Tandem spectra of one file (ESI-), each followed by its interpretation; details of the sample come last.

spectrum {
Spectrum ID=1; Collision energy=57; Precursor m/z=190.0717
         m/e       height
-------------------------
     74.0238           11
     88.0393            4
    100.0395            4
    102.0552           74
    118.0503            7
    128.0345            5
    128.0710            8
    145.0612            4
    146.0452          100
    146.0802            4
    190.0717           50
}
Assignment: [M-H]- of C7H13NO5; best candidate, uncertain: N-lactoylthreonine, CC(O)C(=O)NC(C(=O)O)C(C)O. Confidence 0.65. Retention time: 2.8 min.
Possible structures for C7H13NO5 [M-H]- (probability): 0.65 N-lactoylthreonine, CC(O)C(=O)NC(C(=O)O)C(C)O; 0.35 other
Assigned peaks: 74.0238 C2H4NO2-; 88.0393 C3H6NO2-; 100.0395 C4H6NO2-; 102.0552 C4H8NO2-; 118.0503 C4H8NO3-; 128.0345 C5H6NO3-; 128.0710 C6H10NO2-; 146.0452 C5H8NO4-; 190.0717 C7H12NO5- precursor

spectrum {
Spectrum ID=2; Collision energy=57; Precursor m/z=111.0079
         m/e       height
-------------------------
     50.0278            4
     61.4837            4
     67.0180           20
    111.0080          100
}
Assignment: C5H3O3-; most likely C5H4O3 as [M-H]-. No structure assigned. Confidence 0.75. Retention time: 2.8 min.
Possible structures for C5H4O3 [M-H]- (probability): 0.12 3-Furoic acid, O=C(O)c1ccoc1; 0.06 2-Furoic acid, O=C(O)c1ccco1; 0.04 4-hydroxy-5-methylidenefuran-2-one, C=C1OC(=O)C=C1O; 0.78 other
Assigned peaks: 67.0180 C4H3O-; 111.0080 C5H3O3- precursor

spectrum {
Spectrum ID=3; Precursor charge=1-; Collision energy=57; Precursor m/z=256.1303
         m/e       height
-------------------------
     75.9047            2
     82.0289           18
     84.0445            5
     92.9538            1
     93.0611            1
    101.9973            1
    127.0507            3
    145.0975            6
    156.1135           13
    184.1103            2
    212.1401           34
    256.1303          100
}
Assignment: Likely PyroGlu-Lys, NCCCCC(NC(=O)C1CCC(=O)N1)C(=O)O or a close isomer (C11H19N3O4, [M-H]-). Confidence 0.70. Retention time: 2.8 min.
Possible structures for C11H19N3O4 [M-H]- (probability): 0.70 PyroGlu-Lys, NCCCCC(NC(=O)C1CCC(=O)N1)C(=O)O; 0.30 other
Assigned peaks: 82.0289 C4H4NO-; 84.0445 C4H6NO-; 127.0507 C5H7N2O2-; 145.0975 C6H13N2O2-; 156.1135 C7H14N3O-; 212.1401 C10H18N3O2-; 256.1303 C11H18N3O4- precursor

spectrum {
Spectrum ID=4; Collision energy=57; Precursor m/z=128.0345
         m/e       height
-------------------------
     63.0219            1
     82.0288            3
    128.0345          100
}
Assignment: Composition C5H6NO3-; not identified further. This scan alone may not settle the call. Confidence 0.95. Retention time: 2.8 min.
Assigned peaks: 82.0288 C4H4NO-; 128.0345 C5H6NO3- precursor

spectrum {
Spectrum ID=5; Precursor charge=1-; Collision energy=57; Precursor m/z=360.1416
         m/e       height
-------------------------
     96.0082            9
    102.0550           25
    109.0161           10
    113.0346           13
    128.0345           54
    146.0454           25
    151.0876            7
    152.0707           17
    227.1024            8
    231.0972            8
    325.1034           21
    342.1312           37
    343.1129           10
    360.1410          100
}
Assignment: Tentatively Asp-Val-Glu, CC(C)C(NC(=O)C(N)CC(=O)O)C(=O)NC(CCC(=O)O)C(=O)O or a related isomer (C14H23N3O8, [M-H]-). Confidence 0.69. Retention time: 2.8 min.
Possible structures for C14H23N3O8 [M-H]- (probability): 0.69 Asp-Val-Glu, CC(C)C(NC(=O)C(N)CC(=O)O)C(=O)NC(CCC(=O)O)C(=O)O; 0.31 other
Assigned peaks: 96.0082 C4H2NO2-; 102.0550 C4H8NO2-; 113.0346 C4H5N2O2-; 128.0345 C5H6NO3-; 146.0454 C5H8NO4-; 151.0876 C8H11N2O-; 152.0707 C8H10NO2-; 227.1024 C10H15N2O4-; 231.0972 C9H15N2O5-; 325.1034 C14H17N2O7-; 342.1312 C14H20N3O7-; 343.1129 C14H19N2O8-; 360.1410 C14H22N3O8- precursor

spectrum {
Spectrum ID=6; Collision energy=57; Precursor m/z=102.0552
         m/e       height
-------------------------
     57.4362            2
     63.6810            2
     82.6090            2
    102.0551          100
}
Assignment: Composition C4H8NO2-; not identified further. Possibly formed in the source. Retention time: 2.8 min.

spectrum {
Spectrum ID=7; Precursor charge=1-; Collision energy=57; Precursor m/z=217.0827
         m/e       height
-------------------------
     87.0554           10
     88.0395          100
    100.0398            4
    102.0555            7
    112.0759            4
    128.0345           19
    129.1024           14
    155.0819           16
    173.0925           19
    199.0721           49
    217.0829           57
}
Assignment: Likely Alanine glutamate, CC(N)C(=O)NC(CCC(=O)O)C(=O)O or a close isomer (C8H14N2O5, [M-H]-). Class: Carboxylic acids and derivatives. Confidence 0.76. Retention time: 2.8 min.
Possible structures for C8H14N2O5 [M-H]- (probability): 0.76 Alanine glutamate, CC(N)C(=O)NC(CCC(=O)O)C(=O)O; 0.24 other
Assigned peaks: 87.0554 C3H7N2O-; 88.0395 C3H6NO2-; 102.0555 C4H8NO2-; 128.0345 C5H6NO3-; 129.1024 C6H13N2O-; 155.0819 C7H11N2O2-; 173.0925 C7H13N2O3-; 199.0721 C8H11N2O4-; 217.0829 C8H13N2O5- precursor

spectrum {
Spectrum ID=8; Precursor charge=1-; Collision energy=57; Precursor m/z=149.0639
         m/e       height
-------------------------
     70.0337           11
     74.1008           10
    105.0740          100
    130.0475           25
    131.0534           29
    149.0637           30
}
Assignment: Ion formula probably C6H13O2S-. This scan alone may not settle the call. Confidence 0.75. Retention time: 2.8 min.
Assigned peaks: 105.0740 C5H13S-; 131.0534 C6H11OS-; 149.0637 C6H13O2S- precursor

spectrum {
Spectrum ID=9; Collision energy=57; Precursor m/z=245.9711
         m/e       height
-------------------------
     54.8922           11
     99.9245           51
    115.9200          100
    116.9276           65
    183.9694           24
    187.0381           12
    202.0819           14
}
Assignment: Likely inorganic or metal-containing ion. Confidence 0.80. Retention time: 2.8 min.

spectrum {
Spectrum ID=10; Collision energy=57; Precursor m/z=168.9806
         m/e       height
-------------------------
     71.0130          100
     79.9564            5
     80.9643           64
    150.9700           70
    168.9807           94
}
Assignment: Likely 3-sulfolactic acid, O=C(O)C(O)CS(=O)(=O)O (C3H6O6S, [M-H]-). Confidence 0.77. Retention time: 2.8 min.
Possible structures for C3H6O6S [M-H]- (probability): 0.77 3-sulfolactic acid, O=C(O)C(O)CS(=O)(=O)O; 0.23 other
Assigned peaks: 71.0130 C3H3O2-; 80.9643 HO3S-; 150.9700 C3H3O5S-; 168.9807 C3H5O6S- precursor

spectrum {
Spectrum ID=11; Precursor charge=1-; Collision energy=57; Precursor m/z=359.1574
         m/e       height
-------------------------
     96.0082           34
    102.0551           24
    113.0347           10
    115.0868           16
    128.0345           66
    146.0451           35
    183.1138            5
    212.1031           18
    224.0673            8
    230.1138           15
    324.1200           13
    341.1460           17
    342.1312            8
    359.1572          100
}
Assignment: Tentatively Val-Asn-Glu, CC(C)C(N)C(=O)NC(CC(N)=O)C(=O)NC(CCC(=O)O)C(=O)O or a related isomer (C14H24N4O7, [M-H]-). Confidence 0.54. Retention time: 2.8 min.
Possible structures for C14H24N4O7 [M-H]- (probability): 0.54 Val-Asn-Glu, CC(C)C(N)C(=O)NC(CC(N)=O)C(=O)NC(CCC(=O)O)C(=O)O; 0.05 Asn-Val-Glu, CC(C)C(NC(=O)C(N)CC(N)=O)C(=O)NC(CCC(=O)O)C(=O)O; 0.41 other
Assigned peaks: 96.0082 C4H2NO2-; 102.0551 C4H8NO2-; 113.0347 C4H5N2O2-; 115.0868 C5H11N2O-; 128.0345 C5H6NO3-; 146.0451 C5H8NO4-; 183.1138 C9H15N2O2-; 212.1031 C9H14N3O3-; 224.0673 C9H10N3O4-; 230.1138 C9H16N3O4-; 324.1200 C14H18N3O6-; 341.1460 C14H21N4O6-; 342.1312 C14H20N3O7-; 359.1572 C14H23N4O7- precursor

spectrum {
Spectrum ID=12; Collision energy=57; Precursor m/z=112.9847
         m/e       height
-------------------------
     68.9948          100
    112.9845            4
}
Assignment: C2F3O2-; most likely C2HF3O2 as [M-H]-. No structure assigned. This scan alone may not settle the call. Confidence 0.90. Retention time: 2.8 min.
Possible structures for C2HF3O2 [M-H]- (probability): 0.43 Trifluoroacetic acid, O=C(O)C(F)(F)F; 0.04 2,2-difluoro-2-hydroxyacetyl fluoride, O=C(F)C(O)(F)F; 0.53 other
Assigned peaks: 68.9948 CF3-; 112.9845 C2F3O2- precursor

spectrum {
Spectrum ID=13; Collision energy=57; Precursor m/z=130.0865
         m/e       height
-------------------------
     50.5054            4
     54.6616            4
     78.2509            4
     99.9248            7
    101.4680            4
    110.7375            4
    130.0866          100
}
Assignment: Ion formula probably C6H12NO2-. This scan alone may not settle the call. Retention time: 2.9 min.

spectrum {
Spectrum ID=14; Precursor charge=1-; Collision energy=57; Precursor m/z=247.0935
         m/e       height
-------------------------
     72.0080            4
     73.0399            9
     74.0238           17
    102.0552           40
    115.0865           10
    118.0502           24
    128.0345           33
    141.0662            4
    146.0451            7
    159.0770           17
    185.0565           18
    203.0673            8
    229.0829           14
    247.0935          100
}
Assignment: Tentatively Thr-Glu, CC(O)C(N)C(=O)NC(CCC(=O)O)C(=O)O or a related isomer (C9H16N2O6, [M-H]-). Confidence 0.66. Retention time: 2.9 min.
Possible structures for C9H16N2O6 [M-H]- (probability): 0.66 Thr-Glu, CC(O)C(N)C(=O)NC(CCC(=O)O)C(=O)O; 0.34 other
Assigned peaks: 72.0080 C2H2NO2-; 73.0399 C2H5N2O-; 74.0238 C2H4NO2-; 102.0552 C4H8NO2-; 115.0865 C5H11N2O-; 118.0502 C4H8NO3-; 128.0345 C5H6NO3-; 141.0662 C6H9N2O2-; 146.0451 C5H8NO4-; 159.0770 C6H11N2O3-; 185.0565 C7H9N2O4-; 203.0673 C7H11N2O5-; 229.0829 C9H13N2O5-; 247.0935 C9H15N2O6- precursor

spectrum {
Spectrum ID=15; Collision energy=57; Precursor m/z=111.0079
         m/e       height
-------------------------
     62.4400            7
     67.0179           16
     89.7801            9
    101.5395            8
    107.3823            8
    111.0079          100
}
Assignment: Composition C5H3O3-; not identified further. This scan alone may not settle the call. Retention time: 2.9 min.

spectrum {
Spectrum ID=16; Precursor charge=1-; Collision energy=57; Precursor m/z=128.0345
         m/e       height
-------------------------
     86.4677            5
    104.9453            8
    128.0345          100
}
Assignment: Composition C5H6NO3-; not identified further. This scan alone may not settle the call. Retention time: 2.9 min.

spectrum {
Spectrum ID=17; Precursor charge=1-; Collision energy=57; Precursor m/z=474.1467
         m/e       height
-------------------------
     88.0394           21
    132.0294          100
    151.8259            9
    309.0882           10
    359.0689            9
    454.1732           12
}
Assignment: Formula: undetermined. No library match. Retention time: 2.9 min.

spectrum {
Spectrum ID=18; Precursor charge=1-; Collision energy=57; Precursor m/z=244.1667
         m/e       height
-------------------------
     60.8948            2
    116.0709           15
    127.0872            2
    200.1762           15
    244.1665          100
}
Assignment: Tentatively Lysylvaline, CC(C)C(NC(=O)C(N)CCCCN)C(=O)O or a related isomer (C11H23N3O3, [M-H]-). Confidence 0.64. Retention time: 2.9 min.
Possible structures for C11H23N3O3 [M-H]- (probability): 0.64 Lysylvaline, CC(C)C(NC(=O)C(N)CCCCN)C(=O)O; 0.36 other
Assigned peaks: 116.0709 C5H10NO2-; 127.0872 C6H11N2O-; 200.1762 C10H22N3O-; 244.1665 C11H22N3O3- precursor

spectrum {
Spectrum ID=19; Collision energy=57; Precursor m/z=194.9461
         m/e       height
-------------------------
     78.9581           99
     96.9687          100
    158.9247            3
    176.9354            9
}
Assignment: Likely inorganic or metal-containing ion. Confidence 0.80. Retention time: 2.9 min.

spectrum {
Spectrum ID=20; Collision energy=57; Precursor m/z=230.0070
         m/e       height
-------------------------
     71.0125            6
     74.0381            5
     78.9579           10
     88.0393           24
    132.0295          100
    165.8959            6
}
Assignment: C4H9NO8P-; most likely C4H10NO8P as [M-H]-. No structure assigned. Confidence 0.86. Retention time: 2.9 min.
Possible structures for C4H10NO8P [M-H]- (probability): 0.28 2-amino-3,4-dihydroxy-4-phosphonooxybutanoic acid, NC(C(=O)O)C(O)C(O)OP(=O)(O)O; 0.08 NC(CC(O)(O)OP(=O)(O)O)C(=O)O (in silico); 0.64 other
Assigned peaks: 71.0125 C3H3O2-; 78.9579 O3P-; 88.0393 C3H6NO2-; 132.0295 C4H6NO4-

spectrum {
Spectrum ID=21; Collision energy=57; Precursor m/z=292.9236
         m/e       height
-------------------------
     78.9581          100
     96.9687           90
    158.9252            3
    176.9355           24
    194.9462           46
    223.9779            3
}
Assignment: Likely inorganic or metal-containing ion. Confidence 0.80. Retention time: 2.9 min.

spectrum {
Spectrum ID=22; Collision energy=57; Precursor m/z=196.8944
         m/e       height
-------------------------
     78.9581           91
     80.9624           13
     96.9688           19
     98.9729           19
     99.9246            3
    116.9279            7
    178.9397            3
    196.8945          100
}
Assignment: Likely inorganic or metal-containing ion. Confidence 0.80. Retention time: 2.9 min.

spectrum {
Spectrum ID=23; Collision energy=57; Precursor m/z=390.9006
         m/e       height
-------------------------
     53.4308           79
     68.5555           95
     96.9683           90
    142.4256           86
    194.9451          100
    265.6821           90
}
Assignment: Likely inorganic or metal-containing ion. This scan alone may not settle the call. Confidence 0.78. Retention time: 2.9 min.

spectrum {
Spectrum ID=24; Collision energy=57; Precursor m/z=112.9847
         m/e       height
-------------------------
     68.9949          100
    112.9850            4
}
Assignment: Likely Trifluoroacetic acid, O=C(O)C(F)(F)F (C2HF3O2, [M-H]-). Class: Carboxylic acids and derivatives. This scan alone may not settle the call. Confidence 0.77. Retention time: 2.9 min.
Possible structures for C2HF3O2 [M-H]- (probability): 0.77 Trifluoroacetic acid, O=C(O)C(F)(F)F; 0.23 other
Assigned peaks: 68.9949 CF3-; 112.9850 C2F3O2- precursor

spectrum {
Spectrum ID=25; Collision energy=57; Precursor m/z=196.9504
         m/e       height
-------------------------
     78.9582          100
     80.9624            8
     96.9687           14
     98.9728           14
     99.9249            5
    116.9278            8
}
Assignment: Likely inorganic or metal-containing ion. Confidence 0.80. The spectrum may be mixed. Retention time: 2.9 min.

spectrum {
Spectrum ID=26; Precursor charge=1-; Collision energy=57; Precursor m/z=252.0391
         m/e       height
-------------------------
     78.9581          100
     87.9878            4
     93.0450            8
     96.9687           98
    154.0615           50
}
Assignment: Ion formula probably C6H11N3O6P-. Class: Carboxylic acids and derivatives. Confidence 0.82. Retention time: 2.9 min.
Assigned peaks: 78.9581 O3P-; 93.0450 C5H5N2-; 96.9687 H2O4P-; 154.0615 C6H8N3O2-

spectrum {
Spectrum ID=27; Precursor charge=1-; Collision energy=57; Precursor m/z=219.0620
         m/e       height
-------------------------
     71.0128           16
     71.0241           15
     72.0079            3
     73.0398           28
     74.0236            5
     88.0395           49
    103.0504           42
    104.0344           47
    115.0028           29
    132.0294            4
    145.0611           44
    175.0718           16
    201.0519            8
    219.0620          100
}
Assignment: Tentatively H-ser-asp-oh, NC(CO)C(=O)NC(CC(=O)O)C(=O)O or a related isomer (C7H12N2O6, [M-H]-). Confidence 0.63. Retention time: 2.9 min.
Possible structures for C7H12N2O6 [M-H]- (probability): 0.63 H-ser-asp-oh, NC(CO)C(=O)NC(CC(=O)O)C(=O)O; 0.37 other
Assigned peaks: 71.0128 C3H3O2-; 71.0241 C2H3N2O-; 72.0079 C2H2NO2-; 73.0398 C2H5N2O-; 74.0236 C2H4NO2-; 88.0395 C3H6NO2-; 103.0504 C3H7N2O2-; 104.0344 C3H6NO3-; 115.0028 C4H3O4-; 132.0294 C4H6NO4-; 145.0611 C5H9N2O3-; 175.0718 C6H11N2O4-; 201.0519 C7H9N2O5-; 219.0620 C7H11N2O6- precursor

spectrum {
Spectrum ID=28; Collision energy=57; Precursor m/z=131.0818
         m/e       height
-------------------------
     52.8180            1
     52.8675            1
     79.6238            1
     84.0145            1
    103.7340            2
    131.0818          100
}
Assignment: Ion formula probably C5H11N2O2-. This scan alone may not settle the call. Retention time: 2.9 min.

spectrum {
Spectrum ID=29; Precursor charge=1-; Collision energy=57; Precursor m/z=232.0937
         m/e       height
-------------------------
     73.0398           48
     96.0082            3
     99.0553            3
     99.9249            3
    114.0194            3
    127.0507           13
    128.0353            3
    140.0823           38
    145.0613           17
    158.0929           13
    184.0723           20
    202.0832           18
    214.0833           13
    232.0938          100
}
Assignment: Tentatively Ser-Gln, NC(=O)CCC(NC(=O)C(N)CO)C(=O)O or a related isomer (C8H15N3O5, [M-H]-). Confidence 0.70. Retention time: 2.9 min.
Possible structures for C8H15N3O5 [M-H]- (probability): 0.70 Ser-Gln, NC(=O)CCC(NC(=O)C(N)CO)C(=O)O; 0.30 other
Assigned peaks: 73.0398 C2H5N2O-; 96.0082 C4H2NO2-; 99.0553 C4H7N2O-; 114.0194 C4H4NO3-; 127.0507 C5H7N2O2-; 128.0353 C5H6NO3-; 140.0823 C6H10N3O-; 145.0613 C5H9N2O3-; 158.0929 C6H12N3O2-; 184.0723 C7H10N3O3-; 202.0832 C7H12N3O4-; 214.0833 C8H12N3O4-; 232.0938 C8H14N3O5- precursor

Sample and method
MS platform: Thermo Q Exactive HF hybrid Orbitrap
Run details: run type: medium control; dose: 20 µM; material: bacterial growth medium; treatment: Imipraminehydrochloride; medium: Brain Heart Infusion; chromatography: HILIC; ACQUITY UPLC BEH Amide (150 x 2.1mm,1.7um)
Dataset: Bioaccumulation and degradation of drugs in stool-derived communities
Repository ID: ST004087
